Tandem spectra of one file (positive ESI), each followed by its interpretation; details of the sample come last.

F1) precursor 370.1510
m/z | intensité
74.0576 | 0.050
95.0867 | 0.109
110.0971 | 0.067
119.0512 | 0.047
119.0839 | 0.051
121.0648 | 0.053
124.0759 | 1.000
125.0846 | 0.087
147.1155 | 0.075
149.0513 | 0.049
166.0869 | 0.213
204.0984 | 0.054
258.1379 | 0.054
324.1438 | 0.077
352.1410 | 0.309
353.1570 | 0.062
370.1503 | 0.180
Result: Mass differences fit H2O to 352.1410. Fragments with one fitting formula: 110.0971 C7H12N+, 95.0867 C7H11+. Elutes at 211 s.

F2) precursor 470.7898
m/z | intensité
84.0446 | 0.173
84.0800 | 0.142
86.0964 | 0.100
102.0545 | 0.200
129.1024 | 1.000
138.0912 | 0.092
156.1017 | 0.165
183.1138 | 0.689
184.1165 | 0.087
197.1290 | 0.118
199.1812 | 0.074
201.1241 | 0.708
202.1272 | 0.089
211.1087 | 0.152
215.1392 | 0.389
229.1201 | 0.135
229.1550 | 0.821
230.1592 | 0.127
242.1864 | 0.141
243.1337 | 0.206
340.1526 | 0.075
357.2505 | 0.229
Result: Fragments with one fitting formula: 86.0964 C5H12N+, 84.0446 C4H6NO+. Elutes at 212 s.

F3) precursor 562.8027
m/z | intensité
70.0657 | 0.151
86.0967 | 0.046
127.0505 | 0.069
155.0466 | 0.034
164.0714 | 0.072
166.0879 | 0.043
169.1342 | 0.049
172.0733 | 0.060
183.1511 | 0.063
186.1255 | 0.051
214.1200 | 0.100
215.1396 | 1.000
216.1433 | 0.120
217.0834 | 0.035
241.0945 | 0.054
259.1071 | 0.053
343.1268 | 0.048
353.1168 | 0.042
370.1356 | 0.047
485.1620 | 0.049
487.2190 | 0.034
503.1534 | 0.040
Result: Fragments with one fitting formula: 127.0505 C5H7N2O2+, 70.0657 C4H8N+. Elutes at 220 s.

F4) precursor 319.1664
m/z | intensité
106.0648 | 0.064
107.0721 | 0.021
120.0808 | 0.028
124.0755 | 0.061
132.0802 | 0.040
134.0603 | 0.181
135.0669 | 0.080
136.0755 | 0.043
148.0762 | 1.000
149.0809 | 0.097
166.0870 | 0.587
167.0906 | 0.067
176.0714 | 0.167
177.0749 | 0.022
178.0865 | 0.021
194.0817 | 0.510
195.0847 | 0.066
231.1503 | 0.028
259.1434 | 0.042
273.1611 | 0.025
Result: Ion C17H23N2O4+, likely [M+H]+ of C17H22N2O4; structure open. Elutes at 227 s.
Peaks:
- 194.0817 C10H12NO3+
- 176.0714 C10H10NO2+
- 166.0870 C9H12NO2+
- 148.0762 C9H10NO+
- 136.0755 C8H10NO+
- 134.0603 C8H8NO+
- 124.0755 C7H10NO+
- 106.0648 C7H8N+

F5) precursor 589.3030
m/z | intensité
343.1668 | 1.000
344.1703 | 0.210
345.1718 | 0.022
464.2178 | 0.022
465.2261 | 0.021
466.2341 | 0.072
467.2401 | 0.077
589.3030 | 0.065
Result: [M+H]+ of C33H40N4O6; best candidate, uncertain: C=CC1=C(C)C(CC2=NC(=Cc3[nH]c(CC4NC(=O)C(C)=C4CC)c(C)c3CCC(=O)O)C(CCC(=O)O)=C2C)NC1=O. Elutes at 240 s.
Peaks:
- 589.3030 C33H41N4O6+ precursor
- 466.2341 C26H32N3O5+
- 343.1668 C19H23N2O4+
Candidates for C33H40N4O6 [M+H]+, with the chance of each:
- C=CC1=C(C)C(CC2=NC(=Cc3[nH]c(CC4NC(=O)C(C)=C4CC)c(C)c3CCC(=O)O)C(CCC(=O)O)=C2C)NC1=O 0.55
- not listed 0.45

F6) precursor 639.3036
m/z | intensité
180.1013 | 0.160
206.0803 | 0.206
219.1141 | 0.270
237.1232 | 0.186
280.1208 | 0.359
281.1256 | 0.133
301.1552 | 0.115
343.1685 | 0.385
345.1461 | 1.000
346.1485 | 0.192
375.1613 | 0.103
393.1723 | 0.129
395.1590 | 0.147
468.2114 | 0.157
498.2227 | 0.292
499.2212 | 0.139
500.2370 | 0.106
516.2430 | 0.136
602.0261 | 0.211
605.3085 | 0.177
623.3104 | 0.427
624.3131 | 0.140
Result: Ion C33H43N4O9+, likely [M+H]+ of C33H42N4O9; structure open. A better scan would help confirm this. Elutes at 241 s.
Peaks:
- 516.2430 C31H34NO6+
- 499.2212 C25H31N4O7+
- 468.2114 C22H32N2O9+•
- 395.1590 C17H23N4O7+
- 393.1723 C24H25O5+
- 375.1613 C24H23O4+
- 345.1461 C18H21N2O5+
- 343.1685 C19H23N2O4+
- 301.1552 C17H21N2O3+
- 280.1208 C14H18NO5+
- 237.1232 C12H17N2O3+
- 219.1141 C12H15N2O2+
- 180.1013 C8H12N4O+•

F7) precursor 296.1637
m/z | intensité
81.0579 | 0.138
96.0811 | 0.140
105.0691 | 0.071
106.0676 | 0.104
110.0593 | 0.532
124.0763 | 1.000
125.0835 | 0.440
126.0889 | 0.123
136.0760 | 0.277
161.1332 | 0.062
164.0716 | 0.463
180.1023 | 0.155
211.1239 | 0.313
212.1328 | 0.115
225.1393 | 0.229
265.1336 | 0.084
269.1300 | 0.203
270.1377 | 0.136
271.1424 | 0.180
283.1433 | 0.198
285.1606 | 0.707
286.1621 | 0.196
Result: Fragments with one fitting formula: 161.1332 C12H17+, 96.0811 C6H10N+. Elutes at 242 s.

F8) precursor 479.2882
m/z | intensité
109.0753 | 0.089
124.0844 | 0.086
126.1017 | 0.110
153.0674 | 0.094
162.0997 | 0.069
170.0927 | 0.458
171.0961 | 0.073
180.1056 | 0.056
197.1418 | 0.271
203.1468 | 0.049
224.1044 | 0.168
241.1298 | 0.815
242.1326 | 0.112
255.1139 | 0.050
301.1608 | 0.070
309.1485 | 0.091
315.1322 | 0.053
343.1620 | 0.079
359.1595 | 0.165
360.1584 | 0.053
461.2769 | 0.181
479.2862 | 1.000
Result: Best ion formula, uncertain: C24H39N4O6+. Elutes at 242 s.
Peaks:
- 479.2862 C24H39N4O6+ precursor
- 461.2769 C24H37N4O5+ loss of H2O
- 343.1620 C14H23N4O6+
- 315.1322 C12H19N4O6+
- 301.1608 C22H21O+
- 255.1139 C15H15N2O2+
- 241.1298 C10H17N4O3+
- 224.1044 C10H14N3O3+
- 170.0927 C7H12N3O2+
- 153.0674 C7H9N2O2+

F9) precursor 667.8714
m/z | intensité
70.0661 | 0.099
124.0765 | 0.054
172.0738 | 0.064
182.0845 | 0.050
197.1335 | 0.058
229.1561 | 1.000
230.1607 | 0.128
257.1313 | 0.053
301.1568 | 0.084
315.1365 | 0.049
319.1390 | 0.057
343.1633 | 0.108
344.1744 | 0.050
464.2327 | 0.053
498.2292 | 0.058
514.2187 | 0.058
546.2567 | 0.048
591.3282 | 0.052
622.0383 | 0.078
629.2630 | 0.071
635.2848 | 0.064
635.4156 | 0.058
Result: Fragments with one fitting formula: 124.0765 C7H10NO+, 70.0661 C4H8N+. Elutes at 247 s.

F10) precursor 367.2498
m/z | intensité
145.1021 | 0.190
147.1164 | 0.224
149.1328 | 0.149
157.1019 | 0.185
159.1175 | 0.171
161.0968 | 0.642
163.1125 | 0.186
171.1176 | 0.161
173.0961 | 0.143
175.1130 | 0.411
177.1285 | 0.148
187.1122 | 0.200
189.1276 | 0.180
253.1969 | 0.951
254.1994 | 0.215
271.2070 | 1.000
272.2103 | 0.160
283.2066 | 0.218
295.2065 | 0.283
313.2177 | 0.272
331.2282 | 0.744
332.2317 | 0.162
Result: [M+H]+ of C21H34O5; best candidate, uncertain: Cortolone, CC12CCC(O)CC1CCC1C2C(=O)CC2(C)C1CCC2(O)C(O)CO. Elutes at 255 s.
Peaks:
- 331.2282 C21H31O3+ loss of 2 H2O
- 313.2177 C21H29O2+ loss of 3 H2O
- 295.2065 C21H27O+ loss of H8O4
- 283.2066 C20H27O+ loss of CH8O4
- 271.2070 C19H27O+ loss of C2H8O4
- 253.1969 C19H25+
- 189.1276 C13H17O+
- 187.1122 C13H15O+
- 177.1285 C12H17O+
- 175.1130 C12H15O+
- 173.0961 C12H13O+
- 171.1176 C13H15+
- 163.1125 C11H15O+
- 161.0968 C11H13O+
- 159.1175 C12H15+
- 157.1019 C12H13+
- 149.1328 C11H17+
- 145.1021 C11H13+
Candidates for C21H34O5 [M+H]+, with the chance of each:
- Cortolone, CC12CCC(O)CC1CCC1C2C(=O)CC2(C)C1CCC2(O)C(O)CO 0.56
- not listed 0.44

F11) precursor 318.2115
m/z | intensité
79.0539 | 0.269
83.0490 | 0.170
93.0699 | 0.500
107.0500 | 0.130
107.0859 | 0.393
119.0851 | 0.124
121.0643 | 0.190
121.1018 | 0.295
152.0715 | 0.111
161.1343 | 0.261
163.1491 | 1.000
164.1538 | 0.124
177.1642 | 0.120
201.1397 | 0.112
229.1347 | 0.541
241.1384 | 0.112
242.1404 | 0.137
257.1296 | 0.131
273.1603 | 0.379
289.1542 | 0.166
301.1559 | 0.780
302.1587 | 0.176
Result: Fragments with one fitting formula: 107.0859 C8H11+, 107.0500 C7H7O+, 93.0699 C7H9+, 79.0539 C6H7+. Elutes at 263 s.

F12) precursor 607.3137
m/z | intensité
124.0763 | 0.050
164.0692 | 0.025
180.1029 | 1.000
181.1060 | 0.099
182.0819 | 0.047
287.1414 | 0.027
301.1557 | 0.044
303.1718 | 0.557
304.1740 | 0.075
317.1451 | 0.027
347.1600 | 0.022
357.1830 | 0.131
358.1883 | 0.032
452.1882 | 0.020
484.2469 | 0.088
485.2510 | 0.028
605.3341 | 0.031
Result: Ion C33H43N4O7+, likely [M+H]+ of C33H42N4O7; structure open. Elutes at 264 s.
Peaks:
- 484.2469 C26H34N3O6+
- 357.1830 C20H25N2O4+
- 303.1718 C17H23N2O3+
- 301.1557 C17H21N2O3+
- 182.0819 C9H12NO3+
- 180.1029 C10H14NO2+
- 124.0763 C7H10NO+

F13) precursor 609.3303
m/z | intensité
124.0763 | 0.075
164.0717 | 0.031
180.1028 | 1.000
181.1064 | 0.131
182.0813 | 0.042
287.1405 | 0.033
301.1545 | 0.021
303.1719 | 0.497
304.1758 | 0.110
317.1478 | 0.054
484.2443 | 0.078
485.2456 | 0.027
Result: Ion C33H45N4O7+, likely [M+H]+ of C33H44N4O7; structure open. Elutes at 264 s.
Peaks:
- 484.2443 C26H34N3O6+
- 317.1478 C12H21N4O6+
- 303.1719 C17H23N2O3+
- 182.0813 C9H12NO3+
- 180.1028 C10H14NO2+
- 124.0763 C7H10NO+
Candidates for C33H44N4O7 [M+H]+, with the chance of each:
- CCC1=C(C)C(Cc2[nH]c(Cc3[nH]c(CC4NC(=O)C(C)=C4CCO)c(C)c3CCC(=O)O)c(CCC(=O)O)c2C)NC1=O 0.30
- CC=C1C(=O)NC(Cc2[nH]c(Cc3[nH]c(=CC4NC(=O)C(C)C4CC)c(=CO)c3CCC(=O)O)c(CCC(=O)O)c2C)C1C 0.04
- CCC1C(=O)NC(Cc2[nH]c(Cc3[nH]c(C=C4NC(=O)C(C)C4CC)c(C)c3CCC(=O)O)c(CCC(=O)O)c2C)C1=CO 0.04
- not listed 0.62

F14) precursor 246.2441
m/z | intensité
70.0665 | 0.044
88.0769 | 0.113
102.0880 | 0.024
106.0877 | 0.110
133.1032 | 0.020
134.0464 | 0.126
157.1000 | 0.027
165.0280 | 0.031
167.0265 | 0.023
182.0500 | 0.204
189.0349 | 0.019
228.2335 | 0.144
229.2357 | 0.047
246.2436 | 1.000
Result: Composition C14H32NO2+; not identified further. A better scan would help confirm this. Elutes at 268 s.

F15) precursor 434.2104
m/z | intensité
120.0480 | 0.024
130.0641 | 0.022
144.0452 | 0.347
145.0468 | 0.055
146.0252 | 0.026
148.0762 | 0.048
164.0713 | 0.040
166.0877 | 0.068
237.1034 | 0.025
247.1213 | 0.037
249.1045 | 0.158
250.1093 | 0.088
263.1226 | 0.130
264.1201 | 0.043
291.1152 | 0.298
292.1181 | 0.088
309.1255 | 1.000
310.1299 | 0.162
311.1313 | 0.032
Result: Ion C25H28N3O4+, likely [M+H]+ of C25H27N3O4; structure open. A better scan would help confirm this. Elutes at 270 s.
Peaks:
- 309.1255 C18H17N2O3+
- 291.1152 C18H15N2O2+
- 250.1093 C13H16NO4+
- 249.1045 C16H13N2O+
- 166.0877 C9H12NO2+
- 164.0713 C9H10NO2+
- 148.0762 C9H10NO+
- 144.0452 C9H6NO+

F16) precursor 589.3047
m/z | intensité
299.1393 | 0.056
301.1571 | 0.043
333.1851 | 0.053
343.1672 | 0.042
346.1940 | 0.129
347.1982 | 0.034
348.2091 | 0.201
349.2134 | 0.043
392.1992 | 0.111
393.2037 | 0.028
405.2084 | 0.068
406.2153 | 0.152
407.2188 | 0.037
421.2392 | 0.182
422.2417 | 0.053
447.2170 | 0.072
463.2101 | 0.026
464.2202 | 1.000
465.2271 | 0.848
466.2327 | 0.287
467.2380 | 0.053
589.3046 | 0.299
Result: Ion C33H41N4O6+, likely [M+H]+ of C33H40N4O6; structure open. Likely class: Tetrapyrroles and derivatives. Elutes at 274 s.
Peaks:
- 589.3046 C33H41N4O6+ precursor
- 464.2202 C26H30N3O5+
- 406.2153 C24H28N3O3+
- 405.2084 C26H29O4+
- 392.1992 C23H26N3O3+
- 348.2091 C22H26N3O+
- 346.1940 C22H24N3O+
- 343.1672 C19H23N2O4+
- 301.1571 C17H21N2O3+
- 299.1393 C17H19N2O3+
Candidates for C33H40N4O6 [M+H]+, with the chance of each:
- CC=C1C(=CC2=NC(=Cc3[nH]c(CC4NC(=O)C(CC)=C4C)c(C)c3CCC(=O)O)C(CCC(=O)O)=C2C)NC(=O)C1C (in silico) 0.13
- not listed 0.87

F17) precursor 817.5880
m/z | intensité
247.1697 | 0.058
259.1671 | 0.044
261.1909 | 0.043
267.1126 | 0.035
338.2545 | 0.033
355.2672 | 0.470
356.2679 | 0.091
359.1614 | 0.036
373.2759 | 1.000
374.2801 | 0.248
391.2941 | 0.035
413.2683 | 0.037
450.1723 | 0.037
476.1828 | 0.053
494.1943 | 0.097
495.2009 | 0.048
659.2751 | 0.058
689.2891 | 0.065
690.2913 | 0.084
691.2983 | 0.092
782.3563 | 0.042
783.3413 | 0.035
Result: Composition C48H81O10+; not identified further. A better scan would help confirm this. Elutes at 280 s.
Peaks:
- 373.2759 C24H37O3+
- 247.1697 C16H23O2+
Candidates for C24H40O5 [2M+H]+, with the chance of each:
- Muricholic acid, CC(CCC(=O)O)C1CCC2C3C(O)C(O)C4CC(O)CCC4(C)C3CCC12C 0.30
- CC(CCC(=O)O)C1CCC2C3C(O)CC4CC(O)CCC4(C)C3C(O)CC12C 0.07
- not listed 0.63

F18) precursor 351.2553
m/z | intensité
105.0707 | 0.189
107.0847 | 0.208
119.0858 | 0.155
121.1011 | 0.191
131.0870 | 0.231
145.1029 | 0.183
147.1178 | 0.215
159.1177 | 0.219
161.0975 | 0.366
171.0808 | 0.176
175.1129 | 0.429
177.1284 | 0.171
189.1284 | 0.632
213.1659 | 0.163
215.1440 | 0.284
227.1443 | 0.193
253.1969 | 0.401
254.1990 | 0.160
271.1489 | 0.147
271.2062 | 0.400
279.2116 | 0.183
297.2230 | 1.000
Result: [M+H]+ of C21H34O4; best candidate, uncertain: Pregnanetriolone, CC(O)C1(O)CCC2C3CCC4CC(O)CCC4(C)C3C(=O)CC21C. Likely class: Steroids and steroid derivatives. Elutes at 289 s.
Peaks:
- 297.2230 C21H29O+ loss of 3 H2O
- 279.2116 C21H27+ loss of H8O4
- 271.2062 C19H27O+ loss of C2H8O3
- 253.1969 C19H25+ loss of C2H10O4
- 189.1284 C13H17O+
- 177.1284 C12H17O+
- 175.1129 C12H15O+
- 171.0808 C12H11O+
- 161.0975 C11H13O+
- 159.1177 C12H15+
- 147.1178 C11H15+
- 145.1029 C11H13+
- 131.0870 C10H11+
- 121.1011 C9H13+
- 119.0858 C9H11+
- 105.0707 C8H9+
Candidates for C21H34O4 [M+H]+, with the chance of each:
- Pregnanetriolone, CC(O)C1(O)CCC2C3CCC4CC(O)CCC4(C)C3C(=O)CC21C 0.51
- CC(O)C1C(O)CC2C3CCC4CC(O)CCC4(C)C3C(=O)CC21C 0.11
- CC(O)C1CCC2C3CCC4CC(O)CC(O)C4(C)C3C(=O)CC12C 0.04
- not listed 0.34

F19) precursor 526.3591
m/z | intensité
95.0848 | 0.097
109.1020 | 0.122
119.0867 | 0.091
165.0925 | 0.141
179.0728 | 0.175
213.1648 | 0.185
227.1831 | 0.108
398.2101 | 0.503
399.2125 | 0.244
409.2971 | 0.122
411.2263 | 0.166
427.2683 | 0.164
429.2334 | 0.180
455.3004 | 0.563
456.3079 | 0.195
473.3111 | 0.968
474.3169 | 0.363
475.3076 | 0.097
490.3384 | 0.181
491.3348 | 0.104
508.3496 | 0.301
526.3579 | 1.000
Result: Tentatively CSCCC(NCCCC(C)C1CCC2C3C(O)CC4CC(O)CCC4(C)C3CC(O)C12C)C(=O)O or a related isomer (C29H51NO5S, [M+H]+). Elutes at 290 s.
Peaks:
- 526.3579 C29H52NO5S+ precursor
- 508.3496 C29H50NO4S+ loss of H2O
- 490.3384 C29H48NO3S+ loss of 2 H2O
- 473.3111 C29H45O3S+ loss of 2 H2O + NH3
- 456.3079 C29H44O2S+•
- 455.3004 C29H43O2S+ loss of H9NO3
- 427.2683 C27H39O2S+ loss of C2H13NO3
- 409.2971 C24H41O5+
- 227.1831 C14H27S+
- 213.1648 C16H21+
- 165.0925 C10H13O2+
- 119.0867 C9H11+
- 109.1020 C8H13+

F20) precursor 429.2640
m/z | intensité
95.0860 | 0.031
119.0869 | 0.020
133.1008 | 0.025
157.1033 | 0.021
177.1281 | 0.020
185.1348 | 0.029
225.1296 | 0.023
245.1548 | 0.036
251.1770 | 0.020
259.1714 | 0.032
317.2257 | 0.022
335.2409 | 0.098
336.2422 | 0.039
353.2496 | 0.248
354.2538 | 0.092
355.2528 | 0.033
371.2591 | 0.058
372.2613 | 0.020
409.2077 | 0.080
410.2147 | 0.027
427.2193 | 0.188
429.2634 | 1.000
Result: [M+Na]+ of C24H38O5; best candidate, uncertain: 7-Ketodeoxycholic acid, CC(CCC(=O)O)C1CCC2C3C(=O)CC4CC(O)CCC4(C)C3CC(O)C12C. Elutes at 291 s.
Peaks:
- 429.2634 C24H38NaO5+ precursor
- 353.2496 C24H33O2+ loss of H5NaO3
- 259.1714 C17H23O2+
- 245.1548 C16H21O2+
- 225.1296 C16H17O+
- 177.1281 C12H17O+
- 119.0869 C9H11+
- 95.0860 C7H11+
Candidates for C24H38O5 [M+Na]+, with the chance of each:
- 7-Ketodeoxycholic acid, CC(CCC(=O)O)C1CCC2C3C(=O)CC4CC(O)CCC4(C)C3CC(O)C12C 0.54
- CC(CCC(=O)O)C1CCC2C3C(=O)C(O)C4CC(O)CCC4(C)C3CCC12C 0.07
- CC(CCC(=O)O)C1CCC2C3C(=O)CC4CC(O)CCC4(C)C3C(O)CC12C 0.06
- not listed 0.33

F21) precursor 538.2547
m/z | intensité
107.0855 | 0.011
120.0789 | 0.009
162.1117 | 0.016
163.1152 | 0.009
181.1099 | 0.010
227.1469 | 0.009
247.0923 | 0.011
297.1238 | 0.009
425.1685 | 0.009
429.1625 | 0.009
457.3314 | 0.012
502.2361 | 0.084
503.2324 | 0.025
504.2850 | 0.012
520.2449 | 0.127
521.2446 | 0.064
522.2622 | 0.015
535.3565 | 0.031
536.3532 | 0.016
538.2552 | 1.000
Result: Best ion formula, uncertain: C30H34F2N3O4+. A better scan would help confirm this. Elutes at 299 s.

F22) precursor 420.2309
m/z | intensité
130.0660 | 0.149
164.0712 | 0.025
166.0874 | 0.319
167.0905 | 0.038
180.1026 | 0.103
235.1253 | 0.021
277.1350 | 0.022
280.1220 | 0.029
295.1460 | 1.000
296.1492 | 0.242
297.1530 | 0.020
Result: Best ion formula, uncertain: C25H30N3O3+. Elutes at 302 s.
Peaks:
- 295.1460 C18H19N2O2+
- 180.1026 C10H14NO2+
- 166.0874 C9H12NO2+
- 130.0660 C9H8N+

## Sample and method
Sample origin: Acinonyx jubatus
Instrument: maXis
Time: day 7 of diet change
Material: feces
Health: healthy
Project: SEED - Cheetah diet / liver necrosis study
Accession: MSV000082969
